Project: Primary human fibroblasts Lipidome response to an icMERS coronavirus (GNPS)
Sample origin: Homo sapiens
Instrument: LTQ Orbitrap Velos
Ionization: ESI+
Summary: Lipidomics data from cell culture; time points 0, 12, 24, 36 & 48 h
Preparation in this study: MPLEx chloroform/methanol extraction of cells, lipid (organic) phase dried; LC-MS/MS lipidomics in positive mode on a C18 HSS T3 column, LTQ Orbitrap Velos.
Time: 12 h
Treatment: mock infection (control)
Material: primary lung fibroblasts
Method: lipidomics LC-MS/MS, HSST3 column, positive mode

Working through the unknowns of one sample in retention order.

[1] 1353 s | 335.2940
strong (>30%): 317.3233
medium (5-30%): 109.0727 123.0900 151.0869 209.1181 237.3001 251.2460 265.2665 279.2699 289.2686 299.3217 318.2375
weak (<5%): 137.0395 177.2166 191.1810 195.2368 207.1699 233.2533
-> Best ion formula, uncertain: C22H39O2+. This scan alone may not settle the call. Some main peaks are unassigned, so the spectrum may be mixed.

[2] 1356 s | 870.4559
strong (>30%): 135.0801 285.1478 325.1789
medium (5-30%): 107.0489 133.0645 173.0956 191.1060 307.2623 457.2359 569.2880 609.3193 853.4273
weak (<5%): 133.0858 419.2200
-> Likely formula C54H60O9 ([M+NH4]+, ion C54H64NO9+).
Structure candidates for C54H60O9 [M+NH4]+, most likely first: CC1(C)c2ccc(cc2)OCC(O)COc2ccc(cc2)C(C)(C)c2ccc(cc2)OCC(O)COc2ccc(cc2)C(C)(C)c2ccc(cc2)OCC(O)COc2ccc1cc2 16%; CC(C)(c1ccc(O)cc1)c1ccc(OCC(O)COc2ccc(C(C)(C)c3ccc(OCC(O)COc4ccc(C(C)(C)c5ccc(OCC6CO6)cc5)cc4)cc3)cc2)cc1 (in silico) 6%; C=C(C)c1ccccc1OCC(O)COc1ccc(C(C)(C)c2ccc(OCC(O)COc3ccc(C(C)(C)c4ccc(OCC(O)COc5ccccc5)cc4)cc3)cc2)cc1 (in silico) 3%; none of these 75%

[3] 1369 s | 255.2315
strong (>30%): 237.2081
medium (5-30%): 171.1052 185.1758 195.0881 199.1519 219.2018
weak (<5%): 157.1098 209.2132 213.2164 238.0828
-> Ion formula C16H31O2+; adduct and structure open. This scan alone may not settle the call. Some main peaks are unassigned, so the spectrum may be mixed.

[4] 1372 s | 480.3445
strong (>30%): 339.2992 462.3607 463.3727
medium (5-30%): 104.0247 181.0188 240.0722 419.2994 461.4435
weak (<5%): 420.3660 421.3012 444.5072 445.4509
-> Ion formula C24H51NO6P+; adduct and structure open. This scan alone may not settle the call.

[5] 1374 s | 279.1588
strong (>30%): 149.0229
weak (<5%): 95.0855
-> Tentatively Dibutyl phthalate, CCCCOC(=O)c1ccccc1C(=O)OCCCC or a related isomer (C16H22O4, [M+H]+). Class: Benzene and substituted derivatives.
Structure candidates for C16H22O4 [M+H]+, most likely first: Dibutyl phthalate, CCCCOC(=O)c1ccccc1C(=O)OCCCC 52%; Diisobutyl phthalate, CC(C)COC(=O)c1ccccc1C(=O)OCC(C)C 7%; MEHP, CCCCC(CC)COC(=O)c1ccccc1C(=O)O 5%; none of these 36%

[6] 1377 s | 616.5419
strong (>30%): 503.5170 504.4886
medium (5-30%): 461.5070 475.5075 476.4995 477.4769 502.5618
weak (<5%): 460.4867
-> Likely inorganic or metal-containing ion. This scan alone may not settle the call.

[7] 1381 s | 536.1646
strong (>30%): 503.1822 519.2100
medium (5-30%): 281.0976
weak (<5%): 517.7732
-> Likely siloxane background ion. This scan alone may not settle the call.

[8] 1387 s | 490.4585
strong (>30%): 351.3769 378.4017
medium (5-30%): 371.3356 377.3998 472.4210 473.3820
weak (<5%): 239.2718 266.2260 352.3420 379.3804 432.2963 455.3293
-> Best ion formula, uncertain: C28H56N7+. This scan alone may not settle the call.

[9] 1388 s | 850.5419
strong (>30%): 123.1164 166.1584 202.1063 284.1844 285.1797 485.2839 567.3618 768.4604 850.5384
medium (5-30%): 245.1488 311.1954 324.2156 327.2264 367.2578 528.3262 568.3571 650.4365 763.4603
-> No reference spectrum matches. No formula scored well. Fragments with one fitting formula: 166.1584 C11H20N+, 123.1164 C9H15+.

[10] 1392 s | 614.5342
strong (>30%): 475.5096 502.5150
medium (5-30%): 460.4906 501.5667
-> Likely inorganic or metal-containing ion. This scan alone may not settle the call.

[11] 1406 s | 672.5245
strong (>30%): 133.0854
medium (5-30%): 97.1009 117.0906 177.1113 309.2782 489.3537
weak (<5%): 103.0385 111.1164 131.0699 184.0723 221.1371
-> Assigned ions: 309.2782 C20H37O2+, 177.1113 C8H17O4+, 133.0854 C6H13O3+, 117.0906 C6H13O2+. Tentatively CCCCCCCCCCCCCCOCCOCCOCCOCCOCCOCCOCCOCCOCCOCCO or a related isomer (C34H70O11, [M+NH4]+). Class: Organooxygen compounds.
Structure candidates for C34H70O11 [M+NH4]+, most likely first: CCCCCCCCCCCCCCOCCOCCOCCOCCOCCOCCOCCOCCOCCOCCO 30%; none of these 70%

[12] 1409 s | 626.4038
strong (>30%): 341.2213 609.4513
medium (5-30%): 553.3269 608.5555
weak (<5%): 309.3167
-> Ion formula C37H56NO7+; adduct and structure open. This scan alone may not settle the call. Some main peaks are unassigned, so the spectrum may be mixed.

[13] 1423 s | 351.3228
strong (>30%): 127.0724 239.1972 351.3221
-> Likely formula C19H38N6 ([M+H]+, ion C19H39N6+).
Structure candidates for C19H38N6 [M+H]+, most likely first: CC(C)(C)CC(C)(C)Nc1nc(N)nc(NC(C)(C)CC(C)(C)C)n1 (in silico) 18%; none of these 82%

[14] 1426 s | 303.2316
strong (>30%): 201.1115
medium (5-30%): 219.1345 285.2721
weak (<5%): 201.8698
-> Ion formula C20H31O2+; adduct and structure open. This scan alone may not settle the call. Some main peaks are unassigned, so the spectrum may be mixed.

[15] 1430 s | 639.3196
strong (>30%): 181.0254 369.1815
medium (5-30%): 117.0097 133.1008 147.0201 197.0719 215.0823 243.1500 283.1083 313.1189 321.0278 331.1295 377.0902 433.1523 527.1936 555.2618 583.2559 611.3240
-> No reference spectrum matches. No formula scored well. Losses from the precursor: CO to 611.3240. Fragments with one fitting formula: 133.1008 C10H13+.

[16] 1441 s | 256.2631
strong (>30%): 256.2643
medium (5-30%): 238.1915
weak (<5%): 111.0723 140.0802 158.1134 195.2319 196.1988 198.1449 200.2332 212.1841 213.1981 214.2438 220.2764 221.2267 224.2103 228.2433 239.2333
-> Best ion formula, uncertain: C16H34NO+.

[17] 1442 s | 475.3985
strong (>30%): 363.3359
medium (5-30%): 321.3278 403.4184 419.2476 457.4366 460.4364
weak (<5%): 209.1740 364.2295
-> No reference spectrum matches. Tentative formulas, best first: C28H51N4O2+ (53% of fragment height).

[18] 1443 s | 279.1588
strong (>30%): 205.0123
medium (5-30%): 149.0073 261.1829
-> Ion formula C16H23O4+; adduct and structure open. This scan alone may not settle the call. Some main peaks are unassigned, so the spectrum may be mixed.

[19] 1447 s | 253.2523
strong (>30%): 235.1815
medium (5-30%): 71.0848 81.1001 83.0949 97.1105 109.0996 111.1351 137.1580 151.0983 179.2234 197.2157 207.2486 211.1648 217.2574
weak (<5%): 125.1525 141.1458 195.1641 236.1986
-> Fragment formulas: 109.0996 C8H13+, 71.0848 C5H11+. Best ion formula, uncertain: C17H33O+.

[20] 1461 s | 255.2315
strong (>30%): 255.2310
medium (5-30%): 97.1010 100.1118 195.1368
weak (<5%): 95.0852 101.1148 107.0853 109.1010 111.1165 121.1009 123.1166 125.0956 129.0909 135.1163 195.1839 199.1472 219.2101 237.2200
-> Peaks explained: 237.2200 C16H29O+, 125.0956 C8H13O+, 111.1165 C8H15+, 109.1010 C8H13+, 97.1010 C7H13+, 95.0852 C7H11+. Ion formula C16H31O2+; adduct and structure open.

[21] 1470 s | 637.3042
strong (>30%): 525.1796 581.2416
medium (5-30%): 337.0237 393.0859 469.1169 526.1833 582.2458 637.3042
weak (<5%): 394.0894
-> Fragments: 581.2416 C29H43O8P2+, 525.1796 C25H35O8P2+, 469.1169 C21H27O8P2+, 393.0859 C15H23O8P2+. Best ion formula, uncertain: C33H51O8P2+.

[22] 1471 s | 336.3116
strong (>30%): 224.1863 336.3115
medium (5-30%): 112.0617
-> [M+H]+ of C19H37N5; best candidate, uncertain: CC(C)(C)CC(C)(C)Nc1ncnc(NC(C)(C)CC(C)(C)C)n1.
Structure candidates for C19H37N5 [M+H]+, most likely first: CC(C)(C)CC(C)(C)Nc1ncnc(NC(C)(C)CC(C)(C)C)n1 51%; 2-N,4-N-bis(2-ethylhexyl)-1,3,5-triazine-2,4-diamine, CCCCC(CC)CNc1ncnc(NCC(CC)CCCC)n1 6%; CCC(C)(C)C(C)(C)Nc1ncnc(NC(C)(C)C(C)(C)CC)n1 3%; none of these 40%

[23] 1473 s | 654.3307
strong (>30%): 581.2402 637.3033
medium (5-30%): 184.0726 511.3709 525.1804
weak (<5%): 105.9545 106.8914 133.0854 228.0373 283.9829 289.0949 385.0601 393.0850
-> Best ion formula, uncertain: C33H54NO8P2+.
Structure candidates for C33H50O8P2 [M+NH4]+, most likely first: CC(C)(C)c1ccc(OP2(=O)OCC3(CO2)COP(=O)(Oc2ccc(C(C)(C)C)cc2C(C)(C)C)OC3)c(C(C)(C)C)c1 17%; none of these 83%

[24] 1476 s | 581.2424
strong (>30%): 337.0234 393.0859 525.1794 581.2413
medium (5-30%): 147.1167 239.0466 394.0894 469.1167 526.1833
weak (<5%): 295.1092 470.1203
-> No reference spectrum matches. No formula scored well. Losses from the precursor: C4H8 to 525.1794. Fragments with one fitting formula: 147.1167 C11H15+.

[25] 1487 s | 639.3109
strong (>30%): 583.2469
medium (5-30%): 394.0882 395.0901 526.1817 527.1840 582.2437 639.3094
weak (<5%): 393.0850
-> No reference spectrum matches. No formula scored well. Losses from the precursor: C4H8 to 583.2469.
